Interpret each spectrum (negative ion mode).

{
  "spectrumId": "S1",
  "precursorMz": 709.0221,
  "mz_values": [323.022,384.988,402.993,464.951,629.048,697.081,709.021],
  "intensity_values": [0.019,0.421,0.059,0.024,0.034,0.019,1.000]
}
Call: C18H24N4O20P3-; most likely C18H25N4O20P3 as [M-H]-. No structure assigned. Likely class: Pyrimidine nucleotides. This scan alone may not settle the call. Elutes at 453 s.
Possible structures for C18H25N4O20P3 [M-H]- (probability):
- O=c1ccn(C2OC(COP(=O)(O)OP(=O)(O)OP(=O)(O)OCC3OC(n4ccc(=O)[nH]c4=O)C(O)C3O)C(O)C2O)c(=O)[nH]1 (0.20)
- O=c1ccn(C2OC(COP(=O)(O)OC3C(COP(=O)(O)O)OC(n4ccc(=O)[nH]c4=O)C3O)C(OP(=O)(O)O)C2O)c(=O)[nH]1 (0.11)
- O=c1ccn(C2OC(COP(=O)(OCC3OC(n4ccc(=O)[nH]c4=O)C(O)C3O)OP(=O)(O)OP(=O)(O)O)C(O)C2O)c(=O)[nH]1 (0.07)
- O=c1ccn(C2OC(COP(=O)(O)OC3C(CO)OC(n4ccc(=O)[nH]c4=O)C3OP(=O)(O)OP(=O)(O)O)C(O)C2O)c(=O)[nH]1 (0.04)
- O=c1ccn(C2OC(COP(=O)(O)OP(=O)(O)OC3C(COP(=O)(O)O)OC(n4ccc(=O)[nH]c4=O)C3O)C(O)C2O)c(=O)[nH]1 (in silico) (0.03)
- not listed (0.55)

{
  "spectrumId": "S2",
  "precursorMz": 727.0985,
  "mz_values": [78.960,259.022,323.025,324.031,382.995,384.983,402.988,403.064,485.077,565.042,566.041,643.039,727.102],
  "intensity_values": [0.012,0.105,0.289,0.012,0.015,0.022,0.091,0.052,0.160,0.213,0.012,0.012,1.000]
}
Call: Tentatively O=c1ccn(C2OC(COP(=O)(O)OP(=O)(O)OC3OC(CO)C(OC4OC(CO)C(O)C(O)C4O)C(O)C3O)C(O)C2O)c(=O)[nH]1 or a related isomer (C21H34N2O22P2, [M-H]-). Elutes at 456 s.
Peak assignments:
- 643.039 = C16H25N2O21P2- (C5H8O lost)
- 727.102 = precursor
Possible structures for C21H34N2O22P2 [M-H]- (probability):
- O=c1ccn(C2OC(COP(=O)(O)OP(=O)(O)OC3OC(CO)C(OC4OC(CO)C(O)C(O)C4O)C(O)C3O)C(O)C2O)c(=O)[nH]1 (0.18)
- O=c1nc(OC2OC(CO)C(O)C(O)C2O)ccn1C1OC(COP(=O)(O)OP(=O)(O)OC2OC(CO)C(O)C(O)C2O)C(O)C1O (in silico) (0.04)
- O=c1ccn(C2OC(COP(=O)(OC3OC(CO)C(O)C(O)C3O)OP(=O)(O)OC3OC(CO)C(O)C(O)C3O)C(O)C2O)c(=O)[nH]1 (in silico) (0.03)
- not listed (0.75)

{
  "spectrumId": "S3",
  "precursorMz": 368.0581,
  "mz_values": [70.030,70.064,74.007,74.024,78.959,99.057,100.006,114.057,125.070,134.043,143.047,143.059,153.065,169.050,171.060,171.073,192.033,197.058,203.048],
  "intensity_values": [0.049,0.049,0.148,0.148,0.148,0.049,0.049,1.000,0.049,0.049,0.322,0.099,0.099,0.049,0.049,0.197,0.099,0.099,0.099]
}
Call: Low-mass fragments fit 114.057 C5H8NO2-, 74.024 C2H4NO2-. No formula scored well. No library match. Elutes at 460 s.

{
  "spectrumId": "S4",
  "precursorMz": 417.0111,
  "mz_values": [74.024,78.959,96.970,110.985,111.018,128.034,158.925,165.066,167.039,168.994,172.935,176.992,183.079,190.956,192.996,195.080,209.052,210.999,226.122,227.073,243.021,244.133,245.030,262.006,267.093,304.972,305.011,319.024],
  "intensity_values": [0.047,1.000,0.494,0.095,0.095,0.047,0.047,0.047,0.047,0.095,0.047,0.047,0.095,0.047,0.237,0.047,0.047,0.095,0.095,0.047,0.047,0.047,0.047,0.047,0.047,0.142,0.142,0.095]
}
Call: Best ion formula, uncertain: C10H15N2O12P2-. Elutes at 460 s.
Peak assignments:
- 74.024 = C2H4NO2-
- 78.959 = O3P-
- 96.970 = H2O4P-
- 110.985 = CH4O4P-
- 128.034 = C5H6NO3-
- 165.066 = C8H9N2O2-
- 168.994 = C2H7N2O3P2-
- 245.030 = C9H9O8- (CH6N2O4P2 lost)
- 305.011 = C9H11N2O6P2- (CH4O6 lost)
Possible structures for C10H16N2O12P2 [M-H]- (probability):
- COP(=O)(O)OP(=O)(O)OCC1OC(n2ccc(=O)[nH]c2=O)C(O)C1O (0.14)
- COP(=O)(O)OC1C(COP(=O)(O)O)OC(n2ccc(=O)[nH]c2=O)C1O (0.11)
- CC1(O)C(O)C(COP(=O)(O)OP(=O)(O)O)OC1n1ccc(=O)[nH]c1=O (0.04)
- not listed (0.71)

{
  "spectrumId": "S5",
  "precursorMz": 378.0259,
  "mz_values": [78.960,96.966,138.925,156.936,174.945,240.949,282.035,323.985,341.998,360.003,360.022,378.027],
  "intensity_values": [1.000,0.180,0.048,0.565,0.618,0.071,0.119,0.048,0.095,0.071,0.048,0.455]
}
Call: Reads as inorganic or metal-containing ion. Elutes at 460 s.

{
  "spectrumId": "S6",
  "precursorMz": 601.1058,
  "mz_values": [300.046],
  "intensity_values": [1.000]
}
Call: The ion is C16H31N2O18P2-. Elutes at 458 s.

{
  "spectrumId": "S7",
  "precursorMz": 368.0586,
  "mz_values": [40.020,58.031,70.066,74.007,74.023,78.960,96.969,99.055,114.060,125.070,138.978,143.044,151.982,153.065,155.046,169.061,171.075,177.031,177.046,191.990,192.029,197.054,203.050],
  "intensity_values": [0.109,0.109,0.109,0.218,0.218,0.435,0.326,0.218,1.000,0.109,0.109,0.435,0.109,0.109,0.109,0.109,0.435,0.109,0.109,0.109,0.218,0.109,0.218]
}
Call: Low-mass fragments fit 70.066 C4H8N-, 40.020 C2H2N-. No formula scored well. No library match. Elutes at 460 s.

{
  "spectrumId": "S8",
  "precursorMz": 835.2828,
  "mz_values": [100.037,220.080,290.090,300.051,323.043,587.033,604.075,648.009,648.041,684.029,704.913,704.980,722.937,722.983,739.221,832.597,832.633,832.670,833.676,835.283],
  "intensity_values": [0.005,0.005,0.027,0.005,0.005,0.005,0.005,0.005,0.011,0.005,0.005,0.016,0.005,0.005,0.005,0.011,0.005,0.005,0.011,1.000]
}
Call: Tentatively CC(=O)NC1C(O)CC(OC2C(O)C(CO)OC(OC3C(CO)OC(OC4C(O)C(O)OC(CO)C4O)C(O)C3O)C2NC(C)=O)(C(=O)O)OC1C(O)C(O)CO or a related isomer (C31H52N2O24, [M-H]-). Elutes at 458 s.

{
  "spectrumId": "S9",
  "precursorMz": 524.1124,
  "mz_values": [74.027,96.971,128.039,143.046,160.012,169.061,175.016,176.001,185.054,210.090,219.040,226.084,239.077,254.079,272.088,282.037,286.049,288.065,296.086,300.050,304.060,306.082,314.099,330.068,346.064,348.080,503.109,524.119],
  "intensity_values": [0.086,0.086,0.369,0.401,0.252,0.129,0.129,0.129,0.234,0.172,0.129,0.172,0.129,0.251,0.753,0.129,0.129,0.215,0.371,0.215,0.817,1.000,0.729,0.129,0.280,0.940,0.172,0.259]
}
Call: Neutral losses: C6H8O6 to 348.080. Low-mass fragments fit 169.061 C7H9N2O3-, 143.046 C5H7N2O3-. No formula scored well. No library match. Elutes at 460 s.

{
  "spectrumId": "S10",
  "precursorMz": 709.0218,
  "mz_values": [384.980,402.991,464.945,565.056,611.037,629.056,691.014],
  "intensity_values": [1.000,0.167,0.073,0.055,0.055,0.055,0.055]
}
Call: C18H24N4O20P3-; most likely C18H25N4O20P3 as [M-H]-. No structure assigned. Likely class: Pyrimidine nucleotides. Elutes at 454 s.
Peak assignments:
- 629.056 = C18H23N4O17P2- (HPO3 lost)
Possible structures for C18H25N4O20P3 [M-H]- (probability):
- O=c1ccn(C2OC(COP(=O)(O)OP(=O)(O)OP(=O)(O)OCC3OC(n4ccc(=O)[nH]c4=O)C(O)C3O)C(O)C2O)c(=O)[nH]1 (0.28)
- O=c1ccn(C2OC(COP(=O)(O)OC3C(COP(=O)(O)O)OC(n4ccc(=O)[nH]c4=O)C3O)C(OP(=O)(O)O)C2O)c(=O)[nH]1 (0.15)
- O=c1ccn(C2OC(COP(=O)(OCC3OC(n4ccc(=O)[nH]c4=O)C(O)C3O)OP(=O)(O)OP(=O)(O)O)C(O)C2O)c(=O)[nH]1 (0.10)
- O=c1ccn(C2OC(COP(=O)(O)OC3C(CO)OC(n4ccc(=O)[nH]c4=O)C3OP(=O)(O)OP(=O)(O)O)C(O)C2O)c(=O)[nH]1 (0.06)
- O=c1ccn(C2OC(COP(=O)(O)OP(=O)(O)OC3C(COP(=O)(O)O)OC(n4ccc(=O)[nH]c4=O)C3O)C(O)C2O)c(=O)[nH]1 (in silico) (0.04)
- not listed (0.37)

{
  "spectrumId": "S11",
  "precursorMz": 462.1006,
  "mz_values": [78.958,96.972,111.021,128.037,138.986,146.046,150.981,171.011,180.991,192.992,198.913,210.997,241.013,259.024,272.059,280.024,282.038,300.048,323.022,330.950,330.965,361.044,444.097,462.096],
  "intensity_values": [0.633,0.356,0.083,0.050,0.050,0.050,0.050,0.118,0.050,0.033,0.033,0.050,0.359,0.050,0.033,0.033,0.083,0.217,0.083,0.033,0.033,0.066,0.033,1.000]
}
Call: Neutral losses: C6H10O5 to 300.048, C6H12O6 to 282.038. No formula scored well. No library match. Elutes at 459 s.

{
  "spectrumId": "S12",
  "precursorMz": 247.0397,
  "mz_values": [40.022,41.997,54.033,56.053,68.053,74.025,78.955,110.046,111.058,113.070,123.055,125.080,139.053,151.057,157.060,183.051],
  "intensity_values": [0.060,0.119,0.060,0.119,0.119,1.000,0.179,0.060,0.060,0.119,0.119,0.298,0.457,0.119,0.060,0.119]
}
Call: The ion is C8H11N2O5S-. This scan alone may not settle the call. Elutes at 459 s.

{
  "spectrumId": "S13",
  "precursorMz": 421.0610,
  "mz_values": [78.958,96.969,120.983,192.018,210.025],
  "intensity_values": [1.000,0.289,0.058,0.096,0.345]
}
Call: Reads as inorganic or metal-containing ion. Elutes at 454 s.

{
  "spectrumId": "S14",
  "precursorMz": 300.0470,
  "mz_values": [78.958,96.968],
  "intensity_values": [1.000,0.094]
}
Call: The ion is C8H15NO9P-. This scan alone may not settle the call. Elutes at 458 s.

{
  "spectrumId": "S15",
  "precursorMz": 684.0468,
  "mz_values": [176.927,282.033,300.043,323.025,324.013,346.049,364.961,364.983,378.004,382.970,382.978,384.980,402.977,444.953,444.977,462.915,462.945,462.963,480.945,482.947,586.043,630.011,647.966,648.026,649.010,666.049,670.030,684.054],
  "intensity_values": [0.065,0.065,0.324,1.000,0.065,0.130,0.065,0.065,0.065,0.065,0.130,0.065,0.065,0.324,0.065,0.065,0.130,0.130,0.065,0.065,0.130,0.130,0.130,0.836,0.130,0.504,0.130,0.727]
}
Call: Neutral losses: H2O + NH3 to 649.010, 2 H2O to 648.026. No formula scored well. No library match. Elutes at 458 s.

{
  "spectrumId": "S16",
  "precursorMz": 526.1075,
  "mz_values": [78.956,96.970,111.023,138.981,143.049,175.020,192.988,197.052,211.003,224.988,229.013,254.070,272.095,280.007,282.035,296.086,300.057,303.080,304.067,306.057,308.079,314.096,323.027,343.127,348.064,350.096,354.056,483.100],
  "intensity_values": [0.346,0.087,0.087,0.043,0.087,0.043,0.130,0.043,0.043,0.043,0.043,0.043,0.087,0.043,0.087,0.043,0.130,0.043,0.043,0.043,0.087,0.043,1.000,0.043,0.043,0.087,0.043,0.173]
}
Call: Neutral losses: HNCO to 483.100, C8H13NO5 to 323.027. No formula scored well. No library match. Elutes at 460 s.

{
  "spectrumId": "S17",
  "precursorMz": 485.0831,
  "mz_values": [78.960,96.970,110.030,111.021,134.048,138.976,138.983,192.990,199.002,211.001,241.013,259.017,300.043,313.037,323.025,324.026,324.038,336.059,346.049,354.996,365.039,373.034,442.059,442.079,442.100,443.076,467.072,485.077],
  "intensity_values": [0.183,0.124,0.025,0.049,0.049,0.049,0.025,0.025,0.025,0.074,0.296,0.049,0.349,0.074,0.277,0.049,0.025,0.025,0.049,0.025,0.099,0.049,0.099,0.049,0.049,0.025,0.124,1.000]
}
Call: C15H22N2O14P-; most likely C15H23N2O14P as [M-H]-. No structure assigned. This scan alone may not settle the call. Elutes at 459 s.
Peak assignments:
- 96.970 = H2O4P-
- 134.048 = C7H6N2O-•
- 192.990 = C5H6O6P-
- 211.001 = C5H8O7P-
- 365.039 = C11H14N2O10P- (C4H8O4 lost)
- 467.072 = C15H20N2O13P- (H2O lost)
- 485.077 = precursor
Possible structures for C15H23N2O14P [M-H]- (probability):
- O=c1ccn(C2OC(COP(=O)(O)OC3OC(CO)C(O)C(O)C3O)C(O)C2O)c(=O)[nH]1 (0.12)
- O=CC(O)C(O)C(O)C(CO)OP(=O)(O)OCC1OC(n2ccc(=O)[nH]c2=O)C(O)C1O (0.11)
- O=c1ccn(C2OC(COP(=O)(O)OCC3OC(O)C(O)C(O)C3O)C(O)C2O)c(=O)[nH]1 (0.09)
- O=CC(OP(=O)(O)OCC1OC(n2ccc(=O)[nH]c2=O)C(O)C1O)C(O)C(O)C(O)CO (0.08)
- O=c1ccn(C2OC(COP(=O)(O)OC3C(O)C(O)C(O)C(O)C3O)C(O)C2O)c(=O)[nH]1 (0.05)
- not listed (0.55)

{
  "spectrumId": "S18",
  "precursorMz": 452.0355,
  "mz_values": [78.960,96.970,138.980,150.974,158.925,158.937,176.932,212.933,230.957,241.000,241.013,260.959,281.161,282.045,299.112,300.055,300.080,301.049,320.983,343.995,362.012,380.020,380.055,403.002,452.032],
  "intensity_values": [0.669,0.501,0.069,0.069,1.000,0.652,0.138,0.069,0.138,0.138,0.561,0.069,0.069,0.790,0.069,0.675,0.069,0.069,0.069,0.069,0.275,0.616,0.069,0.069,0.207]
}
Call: Reads as inorganic or metal-containing ion. Elutes at 453 s.

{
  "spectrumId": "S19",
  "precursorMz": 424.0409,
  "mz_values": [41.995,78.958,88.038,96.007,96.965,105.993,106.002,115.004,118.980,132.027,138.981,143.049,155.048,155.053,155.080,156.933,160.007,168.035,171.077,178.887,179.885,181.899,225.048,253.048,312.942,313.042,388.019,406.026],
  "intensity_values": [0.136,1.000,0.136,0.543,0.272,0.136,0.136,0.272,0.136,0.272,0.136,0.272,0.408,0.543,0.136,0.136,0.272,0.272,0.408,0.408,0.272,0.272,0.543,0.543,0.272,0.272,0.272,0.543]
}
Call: Best ion formula, uncertain: C11H16N5O9P2-. Elutes at 458 s.
Peak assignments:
- 115.004 = C4H3O4-
- 171.077 = C7H11N2O3-
- 388.019 = C11H12N5O7P2- (2 H2O lost)
Possible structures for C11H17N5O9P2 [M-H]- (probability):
- CNc1ncnc2c1ncn2C1CC(OP(=O)(O)O)C(COP(=O)(O)O)O1 (0.38)
- Nc1ncnc2c1ncn2C1OC(CCP(=O)(O)OP(=O)(O)O)C(O)C1O (0.03)
- not listed (0.59)

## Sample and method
Source: Homo sapiens
Mass spectrometer: ABI Sciex 6600 TripleTOF
Genotype: circLARP2 knockout
Strain: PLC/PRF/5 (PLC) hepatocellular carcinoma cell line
Material: Cultured cells
Run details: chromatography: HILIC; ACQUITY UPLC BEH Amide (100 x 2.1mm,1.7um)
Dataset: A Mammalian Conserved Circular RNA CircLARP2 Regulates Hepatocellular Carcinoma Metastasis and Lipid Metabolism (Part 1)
